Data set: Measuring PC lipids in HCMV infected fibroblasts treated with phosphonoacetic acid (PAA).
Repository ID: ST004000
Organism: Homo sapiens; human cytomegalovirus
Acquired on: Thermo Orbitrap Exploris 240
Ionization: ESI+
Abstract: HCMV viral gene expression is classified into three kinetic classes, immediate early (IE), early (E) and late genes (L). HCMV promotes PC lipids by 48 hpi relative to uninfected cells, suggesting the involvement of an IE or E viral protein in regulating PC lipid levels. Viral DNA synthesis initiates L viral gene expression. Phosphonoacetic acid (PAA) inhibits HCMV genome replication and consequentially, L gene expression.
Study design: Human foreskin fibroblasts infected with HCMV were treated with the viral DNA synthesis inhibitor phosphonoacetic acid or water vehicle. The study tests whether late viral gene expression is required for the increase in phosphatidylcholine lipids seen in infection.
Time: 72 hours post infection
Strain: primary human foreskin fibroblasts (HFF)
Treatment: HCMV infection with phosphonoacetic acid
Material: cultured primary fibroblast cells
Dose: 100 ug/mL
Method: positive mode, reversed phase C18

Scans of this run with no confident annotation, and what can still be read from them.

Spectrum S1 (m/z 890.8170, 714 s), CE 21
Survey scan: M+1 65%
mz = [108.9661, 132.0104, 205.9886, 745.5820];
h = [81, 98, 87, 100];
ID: Best ion formula, uncertain: C56H108NO6+. A better scan would help confirm this. Some main peaks are unassigned, so the spectrum may be mixed.

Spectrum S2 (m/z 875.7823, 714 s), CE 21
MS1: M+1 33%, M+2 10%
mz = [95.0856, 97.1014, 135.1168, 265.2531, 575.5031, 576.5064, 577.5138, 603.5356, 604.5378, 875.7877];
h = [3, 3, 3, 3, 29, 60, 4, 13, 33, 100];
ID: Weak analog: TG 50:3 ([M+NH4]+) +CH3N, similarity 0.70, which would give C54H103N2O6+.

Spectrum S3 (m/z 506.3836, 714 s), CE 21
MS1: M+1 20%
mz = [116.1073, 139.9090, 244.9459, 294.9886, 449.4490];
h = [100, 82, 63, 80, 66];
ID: Best ion formula, uncertain: C30H52NO5+. Some main peaks are unassigned, so the spectrum may be mixed.

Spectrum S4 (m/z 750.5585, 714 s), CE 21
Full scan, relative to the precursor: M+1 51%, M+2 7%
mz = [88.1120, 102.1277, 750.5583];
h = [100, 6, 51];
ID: Tentative formulas, best first: C47H77NO4P+, score 0.36.

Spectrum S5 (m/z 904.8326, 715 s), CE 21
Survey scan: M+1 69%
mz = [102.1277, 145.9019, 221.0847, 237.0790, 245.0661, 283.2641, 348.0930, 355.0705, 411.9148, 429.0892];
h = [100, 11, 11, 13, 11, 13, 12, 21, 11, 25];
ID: Best ion formula, uncertain: C57H110NO6+.

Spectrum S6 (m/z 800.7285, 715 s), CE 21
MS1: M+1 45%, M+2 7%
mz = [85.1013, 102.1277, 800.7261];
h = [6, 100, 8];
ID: No annotation.

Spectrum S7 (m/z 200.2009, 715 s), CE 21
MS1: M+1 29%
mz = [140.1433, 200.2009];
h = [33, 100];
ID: Likely formula C12H25NO ([M+H]+, ion C12H26NO+). Estimated probability 0.76.
Fragment ions: m/z 200.2009 C12H26NO+ precursor; m/z 140.1433 C9H18N+ loss of C3H8O

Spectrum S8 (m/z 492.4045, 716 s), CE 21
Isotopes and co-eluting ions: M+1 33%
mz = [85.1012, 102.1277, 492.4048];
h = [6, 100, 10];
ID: Best ion formula, uncertain: C30H54NO4+. Estimated probability 0.51.
Fragment ions: m/z 492.4048 C30H54NO4+ precursor; m/z 102.1277 C6H16N+; m/z 85.1012 C6H13+

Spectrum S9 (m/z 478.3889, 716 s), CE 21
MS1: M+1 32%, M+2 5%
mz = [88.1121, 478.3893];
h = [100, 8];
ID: Best ion formula, uncertain: C29H52NO4+. Estimated probability 0.78.
Fragment ions: m/z 478.3893 C29H52NO4+ precursor; m/z 88.1121 C5H14N+

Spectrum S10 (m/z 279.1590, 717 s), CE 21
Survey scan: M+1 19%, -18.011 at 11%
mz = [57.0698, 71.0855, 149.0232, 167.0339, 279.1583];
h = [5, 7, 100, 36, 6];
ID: Tentatively MEHP, CCCCC(CC)COC(=O)c1ccccc1C(=O)O (C16H22O4, [M+H]+). Likely class: Benzene and substituted derivatives. Estimated probability 0.67.
Possible structures for C16H22O4 [M+H]+ (probability): MEHP, CCCCC(CC)COC(=O)c1ccccc1C(=O)O (67%); Octyl hydrogen phthalate, CCCCCCCCOC(=O)c1ccccc1C(=O)O (4%); not listed (29%)
Fragment ions: m/z 279.1583 C16H23O4+ precursor; m/z 167.0339 C8H7O4+; m/z 149.0232 C8H5O3+; m/z 71.0855 C5H11+; m/z 57.0698 C4H9+

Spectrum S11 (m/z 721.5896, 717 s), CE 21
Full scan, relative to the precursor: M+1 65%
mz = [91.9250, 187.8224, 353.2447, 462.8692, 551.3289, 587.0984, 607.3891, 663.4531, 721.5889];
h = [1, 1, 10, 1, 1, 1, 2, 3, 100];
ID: Probably CE 22:5, C49H78O2, as [M+Na]+. This ion alone may not settle the call. Estimated probability 0.80.
Fragment ions: m/z 721.5889 C49H78NaO2+ precursor; m/z 353.2447 C22H34NaO2+

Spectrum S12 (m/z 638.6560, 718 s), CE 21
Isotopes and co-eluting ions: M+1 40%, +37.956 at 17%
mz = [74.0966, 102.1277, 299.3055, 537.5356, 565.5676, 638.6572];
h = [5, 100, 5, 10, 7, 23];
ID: Tentative formulas, best first: C40H84N3O2+, score 0.58. Assuming C40H84N3O2+: main product ions: 565.5676 C36H73N2O2+, 537.5356 C34H69N2O2+, 299.3055 C18H39N2O+, 102.1277 C6H16N+, 74.0966 C4H12N+.

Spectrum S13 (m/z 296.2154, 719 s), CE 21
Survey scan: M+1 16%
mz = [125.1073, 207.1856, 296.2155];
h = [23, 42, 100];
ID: Tentative formulas, best first: C16H30N3S+, score 0.85. Top candidate: [M+H]+ of C16H29N3S. Assuming C16H30N3S+: peaks explained: 207.1856 C13H23N2+, 125.1073 C7H13N2+.

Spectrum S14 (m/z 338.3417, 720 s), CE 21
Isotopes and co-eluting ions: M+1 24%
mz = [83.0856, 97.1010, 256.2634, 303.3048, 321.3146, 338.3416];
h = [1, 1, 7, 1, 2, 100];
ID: Likely formula C22H43NO ([M+H]+, ion C22H44NO+). Estimated probability 0.75.
Possible structures for C22H43NO [M+H]+ (probability): N-cyclohexylhexadecanamide, CCCCCCCCCCCCCCCC(=O)NC1CCCCC1 (11%); not listed (89%)
Fragment ions: m/z 338.3416 C22H44NO+ precursor; m/z 321.3146 C22H41O+ loss of NH3; m/z 303.3048 C22H39+ loss of H2O + NH3; m/z 256.2634 C16H34NO+ loss of C6H10; m/z 97.1010 C7H13+; m/z 83.0856 C6H11+

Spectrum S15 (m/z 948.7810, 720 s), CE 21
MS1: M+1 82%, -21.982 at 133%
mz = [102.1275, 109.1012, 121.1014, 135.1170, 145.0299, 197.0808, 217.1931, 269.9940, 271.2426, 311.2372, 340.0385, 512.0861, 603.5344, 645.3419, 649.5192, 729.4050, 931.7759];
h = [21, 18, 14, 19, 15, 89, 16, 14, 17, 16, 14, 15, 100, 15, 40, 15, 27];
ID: Unassigned.

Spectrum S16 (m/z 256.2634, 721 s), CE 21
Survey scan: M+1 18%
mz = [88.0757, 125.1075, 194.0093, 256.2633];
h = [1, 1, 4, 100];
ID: The ion is C16H34NO+. Possibly formed in the source.

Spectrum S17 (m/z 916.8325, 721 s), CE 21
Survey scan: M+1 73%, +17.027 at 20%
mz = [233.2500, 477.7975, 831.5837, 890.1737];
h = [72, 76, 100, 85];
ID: Best ion formula, uncertain: C58H110NO6+. Some main peaks are unassigned, so the spectrum may be mixed.

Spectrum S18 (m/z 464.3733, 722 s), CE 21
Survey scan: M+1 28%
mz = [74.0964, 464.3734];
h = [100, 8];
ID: Best ion formula, uncertain: C28H50NO4+. Estimated probability 0.71.
Fragment ions: m/z 464.3734 C28H50NO4+ precursor; m/z 74.0964 C4H12N+

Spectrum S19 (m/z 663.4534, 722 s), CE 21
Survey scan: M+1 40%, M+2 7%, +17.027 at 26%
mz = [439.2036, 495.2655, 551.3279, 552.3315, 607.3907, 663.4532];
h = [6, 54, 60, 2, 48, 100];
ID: Likely Tris(2,4-di-tert-butylphenyl)phosphate, CC(C)(C)c1ccc(OP(=O)(Oc2ccc(C(C)(C)C)cc2C(C)(C)C)Oc2ccc(C(C)(C)C)cc2C(C)(C)C)c(C(C)(C)C)c1 (C42H63O4P, [M+H]+). Likely class: Organic phosphoric acids and derivatives. Estimated probability 0.81.
Possible structures for C42H63O4P [M+H]+ (probability): Tris(2,4-di-tert-butylphenyl)phosphate, CC(C)(C)c1ccc(OP(=O)(Oc2ccc(C(C)(C)C)cc2C(C)(C)C)Oc2ccc(C(C)(C)C)cc2C(C)(C)C)c(C(C)(C)C)c1 (81%); not listed (19%)
Fragment ions: m/z 663.4532 C42H64O4P+ precursor; m/z 607.3907 C38H56O4P+ loss of C4H8; m/z 551.3279 C34H48O4P+; m/z 495.2655 C30H40O4P+; m/z 439.2036 C26H32O4P+

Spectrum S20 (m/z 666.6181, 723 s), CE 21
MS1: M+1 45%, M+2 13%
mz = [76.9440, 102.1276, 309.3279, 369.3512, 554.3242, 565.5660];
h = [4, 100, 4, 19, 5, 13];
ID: Best ion formula, uncertain: C45H80NO2+. Likely class: Steroids and steroid derivatives. A better scan would help confirm this. Estimated probability 0.85.
Fragment ions: m/z 369.3512 C27H45+

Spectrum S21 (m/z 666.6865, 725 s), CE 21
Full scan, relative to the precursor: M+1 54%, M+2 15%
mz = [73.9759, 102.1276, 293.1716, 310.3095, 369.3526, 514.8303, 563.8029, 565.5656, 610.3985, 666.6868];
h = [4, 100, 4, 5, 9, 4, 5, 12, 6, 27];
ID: Tentative formulas, best first: C42H88N3O2+, score 0.14.

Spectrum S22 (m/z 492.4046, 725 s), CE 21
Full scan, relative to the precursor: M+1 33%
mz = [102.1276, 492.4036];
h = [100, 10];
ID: Best ion formula, uncertain: C30H54NO4+. Estimated probability 0.68.
Fragment ions: m/z 492.4036 C30H54NO4+ precursor; m/z 102.1276 C6H16N+
